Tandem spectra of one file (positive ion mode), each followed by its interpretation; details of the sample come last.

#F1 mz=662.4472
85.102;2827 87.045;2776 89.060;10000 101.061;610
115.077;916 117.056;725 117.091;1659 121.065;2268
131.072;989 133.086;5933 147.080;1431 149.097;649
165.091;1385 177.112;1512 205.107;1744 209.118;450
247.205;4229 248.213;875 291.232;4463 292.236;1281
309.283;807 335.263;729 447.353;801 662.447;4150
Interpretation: [M+NH4]+ of C34H60O11; best candidate, uncertain: CCCCCCCCCc1ccc(OCCOCCOCCOCCOCCOCCOCCOCCOCCC(=O)O)cc1. It comes off at 334 s.
Ranked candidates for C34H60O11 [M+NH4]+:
  CCCCCCCCCc1ccc(OCCOCCOCCOCCOCCOCCOCCOCCOCCC(=O)O)cc1: 0.56
  CCCCCCCCCc1ccc(OCCOCCOCCOCCOCCOCCOCCOCCOCC(=O)OC)cc1: 0.05
  CCCCCCCCc1ccc(OCCOCCOCCOCCOCCOCCOCCOCCOCCOCC=O)cc1: 0.03
  not listed: 0.36
Assigned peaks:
  85.102: C6H13+
  87.045: C4H7O2+
  89.060: C4H9O2+
  101.061: C5H9O2+
  117.091: C6H13O2+
  121.065: C8H9O+
  133.086: C6H13O3+
  147.080: C10H11O+
  149.097: C10H13O+
  165.091: C10H13O2+
  177.112: C8H17O4+
  205.107: C9H17O5+
  209.118: C12H17O3+
  247.205: C17H27O+
  291.232: C19H31O2+
  662.447: precursor

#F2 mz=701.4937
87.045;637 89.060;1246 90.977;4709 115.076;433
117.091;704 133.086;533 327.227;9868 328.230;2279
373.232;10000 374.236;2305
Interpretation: Fragments with one fitting formula: 117.091 C6H13O2+, 89.060 C4H9O2+, 87.045 C4H7O2+. It comes off at 340 s.

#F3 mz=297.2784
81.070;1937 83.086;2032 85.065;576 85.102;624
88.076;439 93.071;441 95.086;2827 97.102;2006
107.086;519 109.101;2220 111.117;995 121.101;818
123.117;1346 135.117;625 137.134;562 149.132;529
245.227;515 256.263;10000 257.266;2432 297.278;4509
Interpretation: Ion C19H37O2+, likely [M+H]+ of C19H36O2; structure open. It comes off at 343 s.

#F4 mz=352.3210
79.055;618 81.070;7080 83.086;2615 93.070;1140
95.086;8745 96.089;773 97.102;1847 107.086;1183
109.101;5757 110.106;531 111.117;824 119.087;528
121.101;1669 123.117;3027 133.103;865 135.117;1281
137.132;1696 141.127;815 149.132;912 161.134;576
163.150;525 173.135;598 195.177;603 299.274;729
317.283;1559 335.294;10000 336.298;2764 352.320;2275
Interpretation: The ion is C22H42NO2+. It comes off at 338 s.
Assigned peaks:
  79.055: C6H7+
  81.070: C6H9+
  83.086: C6H11+
  93.070: C7H9+
  95.086: C7H11+
  97.102: C7H13+
  107.086: C8H11+
  109.101: C8H13+
  111.117: C8H15+
  121.101: C9H13+
  123.117: C9H15+
  135.117: C10H15+
  137.132: C10H17+
  141.127: C9H17O+
  149.132: C11H17+
  299.274: C22H35+ (loss of 2 H2O + NH3)
  352.320: precursor

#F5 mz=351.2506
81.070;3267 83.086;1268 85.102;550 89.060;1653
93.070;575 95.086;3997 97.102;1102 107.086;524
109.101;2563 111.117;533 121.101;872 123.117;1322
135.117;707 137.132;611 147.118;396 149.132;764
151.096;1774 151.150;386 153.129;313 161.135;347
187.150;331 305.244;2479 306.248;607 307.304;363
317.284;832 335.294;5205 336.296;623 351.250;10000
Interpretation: Ion C19H36NaO4+, likely [M+Na]+ of C19H36O4; structure open. It comes off at 339 s.
Assigned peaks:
  81.070: C6H9+
  83.086: C6H11+
  85.102: C6H13+
  93.070: C7H9+
  95.086: C7H11+
  97.102: C7H13+
  107.086: C8H11+
  109.101: C8H13+
  111.117: C8H15+
  121.101: C9H13+
  123.117: C9H15+
  135.117: C10H15+
  137.132: C10H17+
  149.132: C11H17+
  151.096: C6H15O4+
  351.250: precursor

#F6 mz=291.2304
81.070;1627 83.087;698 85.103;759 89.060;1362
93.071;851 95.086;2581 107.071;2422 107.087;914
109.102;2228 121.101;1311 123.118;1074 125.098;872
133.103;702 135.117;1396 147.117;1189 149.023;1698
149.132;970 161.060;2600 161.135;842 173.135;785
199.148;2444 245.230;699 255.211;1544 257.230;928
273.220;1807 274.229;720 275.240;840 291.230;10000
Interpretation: Mass differences fit H2O to 273.220, 2 H2O to 255.211. Fragments with one fitting formula: 149.132 C11H17+, 147.117 C11H15+, 135.117 C10H15+, 121.101 C9H13+, 109.102 C8H13+, 95.086 C7H11+, 89.060 C4H9O2+, 81.070 C6H9+. Possible markers: 89.060 (polyethylene glycol unit). It comes off at 333 s.

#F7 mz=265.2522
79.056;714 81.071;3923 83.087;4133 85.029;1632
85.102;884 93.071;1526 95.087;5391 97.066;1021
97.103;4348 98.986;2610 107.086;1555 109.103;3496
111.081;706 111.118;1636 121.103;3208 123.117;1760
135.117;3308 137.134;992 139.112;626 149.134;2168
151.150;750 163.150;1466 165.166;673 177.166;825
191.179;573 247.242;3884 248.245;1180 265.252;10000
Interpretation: The ion is C18H33O+. A better scan would help confirm this. It comes off at 339 s.

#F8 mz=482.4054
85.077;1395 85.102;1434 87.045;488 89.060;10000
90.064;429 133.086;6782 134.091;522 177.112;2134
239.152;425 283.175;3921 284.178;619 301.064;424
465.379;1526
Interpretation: Ion C25H56NO7+, likely [M+NH4]+ of C25H52O7; structure open. It comes off at 338 s.
Ranked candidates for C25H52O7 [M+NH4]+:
  CCCCCCCCCCCCCOCCOCCOCCOCCOCCOCCO: 0.27
  CCCCCCCCCCCC(C)OCCOCCOCCOCCOCCOCCO (in silico): 0.08
  not listed: 0.65
Assigned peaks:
  85.102: C6H13+
  283.175: C12H27O7+
  465.379: C25H53O7+ (loss of NH3)

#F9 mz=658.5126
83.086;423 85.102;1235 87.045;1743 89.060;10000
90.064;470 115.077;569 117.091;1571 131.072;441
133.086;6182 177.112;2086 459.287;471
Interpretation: Tentatively C13-Alcohol-10-ethoxylate, CCCCCCCCCCCCCOCCOCCOCCOCCOCCOCCOCCOCCOCCOCCO or a related isomer (C33H68O11, [M+NH4]+). Class: Organooxygen compounds. It comes off at 336 s.
Ranked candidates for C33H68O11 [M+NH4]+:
  C13-Alcohol-10-ethoxylate, CCCCCCCCCCCCCOCCOCCOCCOCCOCCOCCOCCOCCOCCOCCO: 0.41
  CC(C)CCCCCCCCCCOCCOCCOCCOCCOCCOCCOCCOCCOCCOCCO: 0.05
  not listed: 0.54
Assigned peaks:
  83.086: C6H11+
  85.102: C6H13+
  87.045: C4H7O2+
  89.060: C4H9O2+
  115.077: C6H11O2+
  117.091: C6H13O2+
  133.086: C6H13O3+
  177.112: C8H17O4+

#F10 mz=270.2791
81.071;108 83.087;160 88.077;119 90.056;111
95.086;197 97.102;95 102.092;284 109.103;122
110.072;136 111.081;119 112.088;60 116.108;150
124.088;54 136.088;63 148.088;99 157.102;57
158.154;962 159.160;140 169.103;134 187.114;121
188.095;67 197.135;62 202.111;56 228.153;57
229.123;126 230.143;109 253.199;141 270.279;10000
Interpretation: Ion C17H36NO+, likely [M+H]+ of C17H35NO; structure open. It comes off at 345 s.
Ranked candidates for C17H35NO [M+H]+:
  N-octylnonanamide, CCCCCCCCNC(=O)CCCCCCCC: 0.27
  7-methyl-N-octyloctanamide, CCCCCCCCNC(=O)CCCCCC(C)C: 0.04
  not listed: 0.69
Assigned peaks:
  81.071: C6H9+
  83.087: C6H11+
  88.077: C4H10NO+
  95.086: C7H11+
  97.102: C7H13+
  102.092: C5H12NO+
  111.081: C7H11O+
  158.154: C9H20NO+
  270.279: precursor

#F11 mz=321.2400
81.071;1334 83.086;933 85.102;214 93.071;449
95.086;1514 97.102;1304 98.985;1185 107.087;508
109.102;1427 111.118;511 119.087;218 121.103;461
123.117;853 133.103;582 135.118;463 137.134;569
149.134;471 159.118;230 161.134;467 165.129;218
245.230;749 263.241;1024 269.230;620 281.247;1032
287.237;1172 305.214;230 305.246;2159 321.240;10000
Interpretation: Ion C18H34NaO3+, likely [M+Na]+ of C18H34O3; structure open. It comes off at 335 s.

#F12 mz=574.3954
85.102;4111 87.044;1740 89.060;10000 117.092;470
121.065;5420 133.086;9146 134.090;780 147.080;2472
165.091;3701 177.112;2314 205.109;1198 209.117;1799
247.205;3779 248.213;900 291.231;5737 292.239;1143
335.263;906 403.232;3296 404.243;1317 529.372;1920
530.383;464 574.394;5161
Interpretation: Tentatively CCCCCCCCCc1ccc(OCCOCCOCCOCCOCCOCCOCCC(=O)O)cc1 or a related isomer (C30H52O9, [M+NH4]+). It comes off at 336 s.
Ranked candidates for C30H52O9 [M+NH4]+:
  CCCCCCCCCc1ccc(OCCOCCOCCOCCOCCOCCOCCC(=O)O)cc1: 0.29
  CCCCCCCCCc1ccc(OCCOCCOCCOCCOCCOCCOCCOC=O)cc1 (in silico): 0.04
  not listed: 0.67
Assigned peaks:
  85.102: C6H13+
  87.044: C4H7O2+
  89.060: C4H9O2+
  117.092: C6H13O2+
  121.065: C8H9O+
  133.086: C6H13O3+
  147.080: C10H11O+
  165.091: C10H13O2+
  177.112: C8H17O4+
  205.109: C12H15NO2+•
  209.117: C12H17O3+
  247.205: C17H27O+
  574.394: precursor

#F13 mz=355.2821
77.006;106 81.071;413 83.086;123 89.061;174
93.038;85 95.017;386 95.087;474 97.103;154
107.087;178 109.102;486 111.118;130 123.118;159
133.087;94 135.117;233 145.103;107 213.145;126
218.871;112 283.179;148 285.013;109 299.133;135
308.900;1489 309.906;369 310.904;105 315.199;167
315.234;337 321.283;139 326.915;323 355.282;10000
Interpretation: Tentative composition C19H40NaO4+. This ion alone may not settle the call. It comes off at 337 s.

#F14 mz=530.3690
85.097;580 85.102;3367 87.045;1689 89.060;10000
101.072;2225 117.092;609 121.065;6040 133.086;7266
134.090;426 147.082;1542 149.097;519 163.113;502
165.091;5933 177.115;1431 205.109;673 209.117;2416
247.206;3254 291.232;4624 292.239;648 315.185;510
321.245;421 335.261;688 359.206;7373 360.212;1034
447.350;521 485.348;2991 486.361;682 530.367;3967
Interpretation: Mass differences fit CH3NO to 485.348. Fragments with one fitting formula: 121.065 C8H9O+, 117.092 C6H13O2+, 89.060 C4H9O2+, 85.102 C6H13+. Possible markers: 89.060 (polyethylene glycol unit). It comes off at 338 s.

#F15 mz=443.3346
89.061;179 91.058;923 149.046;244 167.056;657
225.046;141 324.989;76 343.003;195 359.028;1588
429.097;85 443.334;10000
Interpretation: The ion is C23H48NaO6+. This ion alone may not settle the call. It comes off at 336 s.

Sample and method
Source given for the study: environmental samples
Acquired on: Q Exactive
Study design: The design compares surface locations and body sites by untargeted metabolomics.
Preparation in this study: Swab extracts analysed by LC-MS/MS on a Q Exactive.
Sample: material: car surface swab
Project: MS Human habitat Group 3
Keywords: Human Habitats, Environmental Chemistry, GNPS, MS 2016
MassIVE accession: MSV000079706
